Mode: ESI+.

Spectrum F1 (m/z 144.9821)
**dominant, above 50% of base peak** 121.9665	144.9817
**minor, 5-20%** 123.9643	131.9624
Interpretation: Reads as inorganic or metal-containing ion. Confidence 0.80. RT = 829 s

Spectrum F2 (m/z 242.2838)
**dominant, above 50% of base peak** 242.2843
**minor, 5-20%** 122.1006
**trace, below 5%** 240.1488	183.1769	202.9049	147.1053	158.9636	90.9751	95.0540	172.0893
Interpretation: The ion is C16H36N+. A better scan would help confirm this. RT = 829 s

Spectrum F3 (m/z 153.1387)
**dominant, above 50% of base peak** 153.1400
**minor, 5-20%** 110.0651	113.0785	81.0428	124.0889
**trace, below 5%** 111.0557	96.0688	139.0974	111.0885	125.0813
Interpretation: The ion is C9H17N2+. A better scan would help confirm this. RT = 833 s

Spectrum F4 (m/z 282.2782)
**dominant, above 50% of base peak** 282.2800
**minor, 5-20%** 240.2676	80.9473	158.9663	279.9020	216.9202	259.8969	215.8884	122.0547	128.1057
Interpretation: Tentative composition C18H36NO+. A better scan would help confirm this. RT = 833 s

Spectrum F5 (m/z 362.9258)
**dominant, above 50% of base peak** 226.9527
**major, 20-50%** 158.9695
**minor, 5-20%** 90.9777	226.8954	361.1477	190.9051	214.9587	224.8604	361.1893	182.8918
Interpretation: Reads as inorganic or metal-containing ion. Confidence 0.65. RT = 834 s

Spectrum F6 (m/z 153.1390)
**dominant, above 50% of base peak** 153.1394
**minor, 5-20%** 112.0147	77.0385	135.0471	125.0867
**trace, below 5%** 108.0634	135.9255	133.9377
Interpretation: Tentative composition C9H17N2+. A better scan would help confirm this. RT = 835 s

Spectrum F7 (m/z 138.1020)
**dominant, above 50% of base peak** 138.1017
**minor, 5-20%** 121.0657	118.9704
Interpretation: Tentative composition C7H12N3+. A better scan would help confirm this. RT = 836 s

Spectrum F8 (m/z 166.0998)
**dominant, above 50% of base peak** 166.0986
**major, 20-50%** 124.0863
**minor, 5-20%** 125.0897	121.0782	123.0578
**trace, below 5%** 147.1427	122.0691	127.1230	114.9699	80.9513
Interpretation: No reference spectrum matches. Formula: undetermined. Neutral losses: CH3NO to 121.0782. RT = 837 s

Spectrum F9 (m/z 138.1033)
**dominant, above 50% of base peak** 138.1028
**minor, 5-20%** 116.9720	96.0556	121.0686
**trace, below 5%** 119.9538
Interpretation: Tentative composition C7H12N3+. A better scan would help confirm this. RT = 837 s

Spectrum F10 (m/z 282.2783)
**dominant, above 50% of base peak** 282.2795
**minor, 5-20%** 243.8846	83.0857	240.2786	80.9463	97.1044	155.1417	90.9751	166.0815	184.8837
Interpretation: Tentative composition C18H36NO+. A better scan would help confirm this. RT = 837 s

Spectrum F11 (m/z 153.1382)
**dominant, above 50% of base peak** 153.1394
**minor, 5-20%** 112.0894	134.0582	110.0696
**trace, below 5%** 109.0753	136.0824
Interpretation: Tentative composition C9H17N2+. A better scan would help confirm this. RT = 837 s

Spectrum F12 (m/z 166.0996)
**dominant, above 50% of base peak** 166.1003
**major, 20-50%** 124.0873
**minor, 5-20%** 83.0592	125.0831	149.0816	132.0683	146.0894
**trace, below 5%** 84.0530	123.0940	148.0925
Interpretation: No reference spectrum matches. Formula: undetermined. Neutral losses: HNCO to 123.0940. RT = 838 s

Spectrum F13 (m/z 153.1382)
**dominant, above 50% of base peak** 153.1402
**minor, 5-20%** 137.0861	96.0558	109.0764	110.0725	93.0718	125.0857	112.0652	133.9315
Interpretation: The ion is C9H17N2+. A better scan would help confirm this. RT = 838 s

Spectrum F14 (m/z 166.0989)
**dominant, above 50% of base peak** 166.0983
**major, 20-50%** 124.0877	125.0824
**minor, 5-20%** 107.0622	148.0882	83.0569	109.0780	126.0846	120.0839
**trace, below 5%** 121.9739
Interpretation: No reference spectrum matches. Formula: undetermined. Neutral losses: H2O to 148.0882, C2H2O to 124.0877. RT = 839 s

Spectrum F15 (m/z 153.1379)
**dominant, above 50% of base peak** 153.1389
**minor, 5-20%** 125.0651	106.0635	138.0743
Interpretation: Tentative composition C9H17N2+. A better scan would help confirm this. RT = 839 s

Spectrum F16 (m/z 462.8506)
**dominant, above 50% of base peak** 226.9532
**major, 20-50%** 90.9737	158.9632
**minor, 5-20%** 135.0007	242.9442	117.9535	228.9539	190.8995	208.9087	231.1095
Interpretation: Reads as inorganic or metal-containing ion. Confidence 0.65. RT = 839 s

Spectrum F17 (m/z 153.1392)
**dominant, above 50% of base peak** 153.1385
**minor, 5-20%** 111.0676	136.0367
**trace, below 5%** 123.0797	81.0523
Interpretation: Tentative composition C9H17N2+. A better scan would help confirm this. RT = 840 s

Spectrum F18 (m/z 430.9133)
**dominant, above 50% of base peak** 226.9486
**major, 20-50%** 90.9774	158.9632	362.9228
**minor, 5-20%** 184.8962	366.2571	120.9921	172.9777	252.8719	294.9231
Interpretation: Reads as inorganic or metal-containing ion. Confidence 0.65. RT = 841 s

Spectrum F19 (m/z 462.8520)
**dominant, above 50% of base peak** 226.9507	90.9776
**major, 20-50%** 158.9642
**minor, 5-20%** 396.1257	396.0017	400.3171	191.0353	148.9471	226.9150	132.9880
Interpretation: Reads as inorganic or metal-containing ion. A better scan would help confirm this. Confidence 0.76. RT = 841 s

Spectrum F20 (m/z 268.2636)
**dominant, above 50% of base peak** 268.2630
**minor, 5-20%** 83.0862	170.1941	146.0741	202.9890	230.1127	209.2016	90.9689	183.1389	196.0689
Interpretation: Tentative composition C17H34NO+. RT = 842 s

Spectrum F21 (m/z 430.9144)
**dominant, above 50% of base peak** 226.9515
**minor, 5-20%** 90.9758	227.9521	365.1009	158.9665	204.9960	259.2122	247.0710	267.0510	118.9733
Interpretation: Reads as inorganic or metal-containing ion. A better scan would help confirm this. Confidence 0.74. RT = 844 s

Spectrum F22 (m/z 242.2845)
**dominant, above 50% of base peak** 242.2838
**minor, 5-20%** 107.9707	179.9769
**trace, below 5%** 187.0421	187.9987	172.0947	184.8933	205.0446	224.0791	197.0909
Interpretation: The ion is C16H36N+. RT = 845 s

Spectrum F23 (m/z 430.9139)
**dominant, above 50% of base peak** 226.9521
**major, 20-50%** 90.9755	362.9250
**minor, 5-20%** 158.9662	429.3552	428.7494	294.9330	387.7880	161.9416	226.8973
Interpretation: Reads as inorganic or metal-containing ion. Confidence 0.65. RT = 845 s

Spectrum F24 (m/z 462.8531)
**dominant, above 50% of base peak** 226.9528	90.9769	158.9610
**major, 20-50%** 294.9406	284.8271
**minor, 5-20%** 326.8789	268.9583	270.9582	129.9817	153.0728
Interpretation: Reads as inorganic or metal-containing ion. A better scan would help confirm this. Confidence 0.76. RT = 846 s

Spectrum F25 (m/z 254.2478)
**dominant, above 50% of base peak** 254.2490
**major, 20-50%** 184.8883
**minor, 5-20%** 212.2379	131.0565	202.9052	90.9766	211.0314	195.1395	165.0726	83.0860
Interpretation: The ion is C16H32NO+. A better scan would help confirm this. RT = 846 s

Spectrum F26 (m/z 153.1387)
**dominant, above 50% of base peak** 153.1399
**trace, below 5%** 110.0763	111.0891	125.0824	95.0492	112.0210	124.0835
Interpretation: Tentative composition C9H17N2+. RT = 847 s

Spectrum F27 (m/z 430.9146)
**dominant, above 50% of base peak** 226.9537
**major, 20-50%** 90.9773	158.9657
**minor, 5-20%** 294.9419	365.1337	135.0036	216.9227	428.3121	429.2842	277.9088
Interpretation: Reads as inorganic or metal-containing ion. A better scan would help confirm this. Confidence 0.72. RT = 847 s

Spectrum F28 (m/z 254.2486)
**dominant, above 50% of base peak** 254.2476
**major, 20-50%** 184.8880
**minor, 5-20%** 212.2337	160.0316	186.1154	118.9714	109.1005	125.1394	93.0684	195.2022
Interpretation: Tentative composition C16H32NO+. A better scan would help confirm this. RT = 847 s

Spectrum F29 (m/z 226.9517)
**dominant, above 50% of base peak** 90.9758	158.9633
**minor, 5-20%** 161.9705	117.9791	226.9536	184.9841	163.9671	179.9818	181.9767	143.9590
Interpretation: Reads as inorganic or metal-containing ion. Confidence 0.80. RT = 848 s

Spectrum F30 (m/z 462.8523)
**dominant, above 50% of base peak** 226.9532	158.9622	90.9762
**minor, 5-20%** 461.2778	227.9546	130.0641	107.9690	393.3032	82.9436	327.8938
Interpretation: Reads as inorganic or metal-containing ion. Confidence 0.65. RT = 849 s

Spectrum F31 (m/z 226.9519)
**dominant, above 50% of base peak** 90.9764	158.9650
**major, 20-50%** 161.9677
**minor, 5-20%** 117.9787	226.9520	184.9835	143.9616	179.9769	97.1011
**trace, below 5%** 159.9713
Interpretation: Reads as inorganic or metal-containing ion. Confidence 0.80. RT = 850 s

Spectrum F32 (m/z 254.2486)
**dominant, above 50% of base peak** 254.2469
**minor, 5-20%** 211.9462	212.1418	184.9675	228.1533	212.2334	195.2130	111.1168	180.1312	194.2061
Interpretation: The ion is C16H32NO+. A better scan would help confirm this. RT = 850 s

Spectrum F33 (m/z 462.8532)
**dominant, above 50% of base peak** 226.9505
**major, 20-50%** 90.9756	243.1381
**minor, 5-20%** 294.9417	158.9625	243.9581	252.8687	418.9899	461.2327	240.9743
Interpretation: Reads as inorganic or metal-containing ion. Confidence 0.65. RT = 850 s

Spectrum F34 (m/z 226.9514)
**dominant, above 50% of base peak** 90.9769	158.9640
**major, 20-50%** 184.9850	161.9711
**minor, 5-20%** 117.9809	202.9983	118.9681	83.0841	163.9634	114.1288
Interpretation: Reads as inorganic or metal-containing ion. Confidence 0.80. RT = 851 s

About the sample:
Source: Citrus sinensis
Instrument: maXis 4G
Preparation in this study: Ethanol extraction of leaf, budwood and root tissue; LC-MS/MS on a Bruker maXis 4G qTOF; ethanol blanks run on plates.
This injection: setting: orchard grove; health: Sick; strain: Ruby Red scion; material: Budwood; extract: ethanol; genotype: rootstock 897 (Cleo x Flying Dragon Trifoliate); disease rating: 4
Study: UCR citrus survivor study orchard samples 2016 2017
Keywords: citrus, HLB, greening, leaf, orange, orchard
